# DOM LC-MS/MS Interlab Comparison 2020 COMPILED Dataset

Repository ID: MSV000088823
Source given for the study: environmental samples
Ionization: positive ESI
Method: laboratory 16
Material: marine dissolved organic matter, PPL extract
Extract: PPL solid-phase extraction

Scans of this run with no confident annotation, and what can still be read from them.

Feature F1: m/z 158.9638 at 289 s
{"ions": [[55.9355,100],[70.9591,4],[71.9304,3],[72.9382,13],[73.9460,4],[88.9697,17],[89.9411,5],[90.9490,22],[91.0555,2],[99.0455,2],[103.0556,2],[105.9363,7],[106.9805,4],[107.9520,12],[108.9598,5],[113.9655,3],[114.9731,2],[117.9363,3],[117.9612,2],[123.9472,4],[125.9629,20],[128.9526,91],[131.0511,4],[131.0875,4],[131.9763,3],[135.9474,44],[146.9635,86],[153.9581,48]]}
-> Reads as inorganic or metal-containing ion. Confidence 0.80.

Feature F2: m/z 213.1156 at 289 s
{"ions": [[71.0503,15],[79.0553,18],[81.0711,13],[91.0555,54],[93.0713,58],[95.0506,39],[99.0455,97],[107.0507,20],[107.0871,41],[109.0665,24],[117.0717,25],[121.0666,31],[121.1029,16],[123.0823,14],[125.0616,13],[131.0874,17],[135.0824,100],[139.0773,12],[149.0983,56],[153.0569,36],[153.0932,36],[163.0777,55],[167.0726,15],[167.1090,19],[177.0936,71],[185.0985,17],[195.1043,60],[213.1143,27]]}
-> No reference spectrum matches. No confident formula. Losses from the precursor: H2O to 195.1043, 2 H2O to 177.0936, CH2O2 to 167.1090, C2H6O to 167.0726.

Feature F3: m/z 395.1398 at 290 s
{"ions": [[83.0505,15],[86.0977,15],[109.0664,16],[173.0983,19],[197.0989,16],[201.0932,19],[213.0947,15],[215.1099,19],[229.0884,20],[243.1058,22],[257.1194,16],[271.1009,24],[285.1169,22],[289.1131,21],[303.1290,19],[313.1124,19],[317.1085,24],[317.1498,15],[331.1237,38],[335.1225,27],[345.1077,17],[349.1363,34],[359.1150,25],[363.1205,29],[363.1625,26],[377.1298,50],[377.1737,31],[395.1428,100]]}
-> Probably not a sample metabolite as such: calcium adduct ion, CaC13H29N3O6S+. Confidence 0.57.

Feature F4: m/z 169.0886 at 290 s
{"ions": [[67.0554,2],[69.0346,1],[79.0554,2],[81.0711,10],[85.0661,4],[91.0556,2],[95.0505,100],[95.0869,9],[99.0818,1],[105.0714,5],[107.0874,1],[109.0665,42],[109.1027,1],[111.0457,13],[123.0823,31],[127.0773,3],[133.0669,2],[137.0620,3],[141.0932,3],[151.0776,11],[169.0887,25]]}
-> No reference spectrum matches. No confident formula. Losses from the precursor: H2O to 151.0776, CH2O2 to 123.0823, C2H4O2 to 109.0665.

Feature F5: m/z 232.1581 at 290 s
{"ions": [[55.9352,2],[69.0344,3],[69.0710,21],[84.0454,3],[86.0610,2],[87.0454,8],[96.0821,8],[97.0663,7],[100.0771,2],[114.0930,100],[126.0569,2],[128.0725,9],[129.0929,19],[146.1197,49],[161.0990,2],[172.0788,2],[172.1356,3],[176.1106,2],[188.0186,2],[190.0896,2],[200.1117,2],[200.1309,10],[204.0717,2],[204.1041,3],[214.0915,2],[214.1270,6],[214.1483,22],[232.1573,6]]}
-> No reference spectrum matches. No confident formula. Losses from the precursor: H2O to 214.1483, CH4O to 200.1309.

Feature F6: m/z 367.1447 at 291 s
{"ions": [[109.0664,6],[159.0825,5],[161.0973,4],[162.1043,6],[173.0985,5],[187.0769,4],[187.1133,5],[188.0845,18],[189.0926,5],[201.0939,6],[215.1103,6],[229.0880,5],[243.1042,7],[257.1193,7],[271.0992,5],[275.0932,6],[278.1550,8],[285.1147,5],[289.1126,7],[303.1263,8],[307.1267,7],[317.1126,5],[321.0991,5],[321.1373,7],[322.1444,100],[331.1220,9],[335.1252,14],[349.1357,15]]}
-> Best ion formula, uncertain: C21H20FN2O3+.

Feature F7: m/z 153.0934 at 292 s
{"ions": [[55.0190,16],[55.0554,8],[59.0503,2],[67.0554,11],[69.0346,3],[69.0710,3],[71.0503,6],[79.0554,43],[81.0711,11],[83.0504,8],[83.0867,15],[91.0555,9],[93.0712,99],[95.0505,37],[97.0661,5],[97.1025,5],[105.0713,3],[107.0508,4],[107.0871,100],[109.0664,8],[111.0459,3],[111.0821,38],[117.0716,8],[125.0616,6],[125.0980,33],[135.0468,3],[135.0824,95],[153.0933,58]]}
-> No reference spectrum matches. No confident formula. Losses from the precursor: H2O to 135.0824, C2H2O to 111.0821, CH2O2 to 107.0871, C2H4O2 to 93.0712.

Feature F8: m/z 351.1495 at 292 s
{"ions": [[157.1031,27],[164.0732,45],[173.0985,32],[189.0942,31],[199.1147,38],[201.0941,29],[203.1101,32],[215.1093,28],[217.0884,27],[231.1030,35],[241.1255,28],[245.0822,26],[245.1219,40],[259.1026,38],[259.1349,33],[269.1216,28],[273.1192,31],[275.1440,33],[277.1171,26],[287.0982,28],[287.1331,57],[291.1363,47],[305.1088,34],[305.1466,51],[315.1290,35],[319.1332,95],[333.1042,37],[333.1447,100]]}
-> Probably not a sample metabolite as such: calcium adduct ion, CaC12H29N3O4S+. Confidence 0.58.

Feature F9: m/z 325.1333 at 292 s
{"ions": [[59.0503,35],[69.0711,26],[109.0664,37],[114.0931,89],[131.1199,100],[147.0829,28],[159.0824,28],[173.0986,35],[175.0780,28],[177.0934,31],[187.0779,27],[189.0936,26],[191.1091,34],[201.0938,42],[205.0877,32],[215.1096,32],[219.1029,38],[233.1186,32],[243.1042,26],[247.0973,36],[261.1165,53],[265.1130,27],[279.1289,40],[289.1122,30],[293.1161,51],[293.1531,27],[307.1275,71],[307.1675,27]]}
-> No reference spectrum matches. No confident formula. Losses from the precursor: 2 H2O to 289.1122, CH2O2 to 279.1289, C2H4O2 to 265.1130, CH2O2 + H2O to 261.1165.

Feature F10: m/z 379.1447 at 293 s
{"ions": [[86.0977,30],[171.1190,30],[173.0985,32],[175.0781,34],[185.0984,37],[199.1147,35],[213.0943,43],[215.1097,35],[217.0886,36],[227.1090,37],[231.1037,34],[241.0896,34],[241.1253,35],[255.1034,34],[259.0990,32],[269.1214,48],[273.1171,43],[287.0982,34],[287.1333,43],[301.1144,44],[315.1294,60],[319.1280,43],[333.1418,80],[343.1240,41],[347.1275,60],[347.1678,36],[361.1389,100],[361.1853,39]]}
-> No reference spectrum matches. No confident formula. Losses from the precursor: 2 H2O to 343.1240, CH2O2 + H2O to 315.1294.

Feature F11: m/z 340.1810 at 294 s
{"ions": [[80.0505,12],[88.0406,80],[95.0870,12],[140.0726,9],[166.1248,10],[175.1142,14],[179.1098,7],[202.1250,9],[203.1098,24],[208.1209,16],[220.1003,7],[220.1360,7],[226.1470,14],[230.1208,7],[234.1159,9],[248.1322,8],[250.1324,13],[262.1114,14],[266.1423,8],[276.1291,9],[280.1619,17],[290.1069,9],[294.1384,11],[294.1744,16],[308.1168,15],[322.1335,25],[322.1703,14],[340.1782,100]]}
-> Probably not a sample metabolite as such: calcium adduct ion, CaC16H30NO4+. Confidence 0.57.

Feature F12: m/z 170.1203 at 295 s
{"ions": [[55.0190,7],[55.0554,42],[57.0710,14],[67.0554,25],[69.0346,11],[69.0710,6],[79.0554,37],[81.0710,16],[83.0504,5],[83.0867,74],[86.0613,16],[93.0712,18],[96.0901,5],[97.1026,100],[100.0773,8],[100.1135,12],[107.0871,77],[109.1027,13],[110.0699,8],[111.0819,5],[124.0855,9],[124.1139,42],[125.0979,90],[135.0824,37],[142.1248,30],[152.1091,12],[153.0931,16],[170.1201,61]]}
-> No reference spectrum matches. No confident formula. Losses from the precursor: CO to 142.1248, H2O + NH3 to 135.0824, CH3NO to 125.0979, CH2O2 to 124.1139.

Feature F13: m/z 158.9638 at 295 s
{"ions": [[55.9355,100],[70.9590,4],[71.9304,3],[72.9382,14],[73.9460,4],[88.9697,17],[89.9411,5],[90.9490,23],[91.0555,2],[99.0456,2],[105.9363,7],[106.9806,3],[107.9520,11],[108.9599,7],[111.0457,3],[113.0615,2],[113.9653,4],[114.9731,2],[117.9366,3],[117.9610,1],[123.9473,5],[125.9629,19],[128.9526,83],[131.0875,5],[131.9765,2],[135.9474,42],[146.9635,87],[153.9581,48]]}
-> Reads as inorganic or metal-containing ion. Confidence 0.80.

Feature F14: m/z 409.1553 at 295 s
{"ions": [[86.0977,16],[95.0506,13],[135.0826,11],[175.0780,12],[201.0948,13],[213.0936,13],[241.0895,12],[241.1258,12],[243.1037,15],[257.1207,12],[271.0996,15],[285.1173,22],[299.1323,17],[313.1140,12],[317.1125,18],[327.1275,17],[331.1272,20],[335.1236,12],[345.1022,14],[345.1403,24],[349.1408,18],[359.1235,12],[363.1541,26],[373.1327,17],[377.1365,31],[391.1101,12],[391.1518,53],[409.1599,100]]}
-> Probably not a sample metabolite as such: calcium adduct ion, CaC14H31N3O6S+. Confidence 0.60.

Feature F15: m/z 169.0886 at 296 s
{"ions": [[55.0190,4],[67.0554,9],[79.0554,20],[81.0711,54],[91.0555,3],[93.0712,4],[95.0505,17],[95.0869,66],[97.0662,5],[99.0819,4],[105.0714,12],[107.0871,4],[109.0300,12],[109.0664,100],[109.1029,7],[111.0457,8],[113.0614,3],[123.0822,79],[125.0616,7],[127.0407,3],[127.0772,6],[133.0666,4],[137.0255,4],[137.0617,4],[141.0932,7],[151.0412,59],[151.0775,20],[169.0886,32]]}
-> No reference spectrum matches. No confident formula. Losses from the precursor: H2O to 151.0775, CH2O2 to 123.0822, C2H4O2 to 109.0664, CH2O2 + H2O to 105.0714.

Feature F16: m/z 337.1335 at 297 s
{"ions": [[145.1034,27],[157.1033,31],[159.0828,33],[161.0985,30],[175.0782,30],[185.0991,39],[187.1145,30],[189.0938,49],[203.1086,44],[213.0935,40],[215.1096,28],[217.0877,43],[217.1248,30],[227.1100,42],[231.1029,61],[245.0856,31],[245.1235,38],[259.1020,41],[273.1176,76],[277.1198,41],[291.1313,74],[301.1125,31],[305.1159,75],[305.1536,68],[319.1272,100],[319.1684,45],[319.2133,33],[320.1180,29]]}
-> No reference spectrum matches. No confident formula. Losses from the precursor: 2 H2O to 301.1125, CH2O2 + H2O to 273.1176.

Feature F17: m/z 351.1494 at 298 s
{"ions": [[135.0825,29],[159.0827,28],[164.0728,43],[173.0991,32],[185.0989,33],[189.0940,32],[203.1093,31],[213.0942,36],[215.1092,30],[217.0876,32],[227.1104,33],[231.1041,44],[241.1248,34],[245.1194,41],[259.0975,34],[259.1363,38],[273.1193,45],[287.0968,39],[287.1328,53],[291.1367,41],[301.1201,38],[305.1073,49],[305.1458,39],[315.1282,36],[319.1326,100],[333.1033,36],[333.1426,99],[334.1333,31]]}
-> Probably not a sample metabolite as such: calcium adduct ion, CaC12H29N3O4S+. Confidence 0.58.

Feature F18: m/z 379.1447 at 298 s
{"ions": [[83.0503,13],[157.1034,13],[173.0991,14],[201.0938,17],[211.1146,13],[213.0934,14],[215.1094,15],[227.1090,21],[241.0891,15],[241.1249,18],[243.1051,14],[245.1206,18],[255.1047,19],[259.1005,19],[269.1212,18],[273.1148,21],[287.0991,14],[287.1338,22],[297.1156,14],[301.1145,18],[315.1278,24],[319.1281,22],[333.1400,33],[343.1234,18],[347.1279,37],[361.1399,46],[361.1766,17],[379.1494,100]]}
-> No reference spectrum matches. No confident formula. Losses from the precursor: 2 H2O to 343.1234, CH2O2 to 333.1400, CH2O2 + H2O to 315.1278.

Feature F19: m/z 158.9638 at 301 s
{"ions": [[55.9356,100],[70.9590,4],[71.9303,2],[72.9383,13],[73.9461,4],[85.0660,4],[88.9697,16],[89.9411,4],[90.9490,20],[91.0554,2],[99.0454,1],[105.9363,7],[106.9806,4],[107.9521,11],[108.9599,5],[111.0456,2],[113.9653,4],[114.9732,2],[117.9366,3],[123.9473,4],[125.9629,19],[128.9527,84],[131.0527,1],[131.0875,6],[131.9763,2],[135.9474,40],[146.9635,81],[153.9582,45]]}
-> Reads as inorganic or metal-containing ion. Confidence 0.80.
